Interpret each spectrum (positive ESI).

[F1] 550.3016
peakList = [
    (72.081, 999, "C4H10N+"),
    (159.092, 649, "C10H11N2+"),
    (120.081, 484, "C8H10N+"),
    (130.065, 451, "C9H8N+"),
    (186.129, 322, "C13H16N+"),
    (213.139, 299, "C14H17N2+"),
    (241.135, 243, "C15H17N2O+"),
    (258.161, 204, "C15H20N3O+"),
    (171.149, 202, "C9H19N2O+"),
    (187.087, 200, "C11H11N2O+"),
    (184.113, 199, "C13H14N+"),
    (132.081, 162, "C9H10N+"),
    (144.080, 131, "C10H10N+"),
    (170.060, 123, "C11H8NO+"),
    (196.111, 110, "C14H14N+"),
    (287.136, 98),
    (219.150, 92, "C13H19N2O+"),
    (172.113, 76, "C12H14N+"),
    (188.070, 73, "C11H10NO2+"),
    (160.075, 70, "C10H10NO+"),
    (199.124, 62, "C13H15N2+"),
    (242.140, 60),
    (166.088, 56, "C9H12NO2+"),
    (145.077, 54, "C9H9N2+"),
    (117.056, 53, "C5H9O3+"),
    (115.056, 47, "C9H7+"),
    (129.103, 46, "C6H13N2O+"),
    (244.107, 45, "C13H14N3O2+")
]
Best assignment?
[M+H]+ of C30H39N5O5; a weak lead is Psegynamide A, CC(C)C(NC(=O)C(N)Cc1c[nH]c2ccccc12)C(=O)NC(C(=O)NC(Cc1ccccc1)C(=O)O)C(C)C or something close to it. Observed at 2.5 min.
Ranked candidates for C30H39N5O5 [M+H]+: 0.51 Psegynamide A, CC(C)C(NC(=O)C(N)Cc1c[nH]c2ccccc12)C(=O)NC(C(=O)NC(Cc1ccccc1)C(=O)O)C(C)C; 0.03 CC(C)C(N)C(=O)NC(Cc1c[nH]c2ccccc12)C(=O)NC(C(=O)NC(Cc1ccccc1)C(=O)O)C(C)C (in silico); 0.46 none of these

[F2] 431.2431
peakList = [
    (413.232, 999, "C25H33O5+ (loss of H2O)"),
    (431.241, 537, "C25H35O6+ (precursor)"),
    (119.085, 454, "C9H11+"),
    (165.091, 396, "C10H13O2+"),
    (135.081, 281, "C9H11O+"),
    (217.160, 200, "C15H21O+"),
    (179.071, 197, "C10H11O3+"),
    (243.102, 166, "C15H15O3+"),
    (107.086, 161, "C8H11+"),
    (235.169, 155, "C15H23O2+"),
    (99.045, 150, "C5H7O2+"),
    (69.070, 142, "C5H9+"),
    (133.101, 140, "C10H13+"),
    (395.221, 126, "C25H31O4+ (loss of 2 H2O)"),
    (95.086, 115, "C7H11+"),
    (133.068, 110),
    (121.102, 107, "C9H13+"),
    (191.068, 100, "C11H11O3+"),
    (245.118, 92, "C15H17O3+"),
    (369.242, 71, "C24H33O3+ (loss of CH2O3)"),
    (109.101, 68, "C8H13+"),
    (57.033, 67, "C3H5O+"),
    (205.158, 65, "C14H21O+"),
    (97.102, 64, "C7H13+"),
    (231.100, 63, "C14H15O3+"),
    (333.220, 60, "C24H29O+ (loss of CH6O5)"),
    (305.174, 59, "C18H25O4+"),
    (385.238, 59, "C24H33O4+ (loss of CH2O2)")
]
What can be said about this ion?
Tentative composition C25H35O6+. Observed at 2.6 min.

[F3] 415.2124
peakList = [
    (119.086, 999, "C9H11+"),
    (397.236, 762),
    (179.069, 110, "C10H11O3+"),
    (135.080, 103, "C9H11O+"),
    (219.171, 69, "C15H23O+"),
    (177.127, 62, "C12H17O+"),
    (165.092, 60, "C10H13O2+"),
    (197.080, 50, "C10H13O4+"),
    (245.118, 50, "C15H17O3+"),
    (133.100, 48, "C10H13+"),
    (147.082, 43, "C10H11O+"),
    (91.055, 42, "C7H7+"),
    (97.030, 39),
    (121.104, 38),
    (163.114, 29),
    (123.114, 29),
    (398.242, 28),
    (97.064, 26),
    (145.102, 26),
    (151.074, 25),
    (191.100, 25),
    (273.149, 25),
    (191.071, 24),
    (69.032, 23),
    (199.150, 22)
]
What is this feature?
Tentative composition C24H31O6+. A better scan would help confirm this. Observed at 2.6 min.

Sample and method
Organism: Penicillium chermesinum
MS platform: 6545 Q-TOF LC/MS
Study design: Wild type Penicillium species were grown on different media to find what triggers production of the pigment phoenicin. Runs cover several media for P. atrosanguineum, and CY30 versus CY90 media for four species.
Medium: CY30
Strain: DTO 375-B7
Genotype: wild type
Time: 11 days
Extract: diluted in acetonitrile
Dataset: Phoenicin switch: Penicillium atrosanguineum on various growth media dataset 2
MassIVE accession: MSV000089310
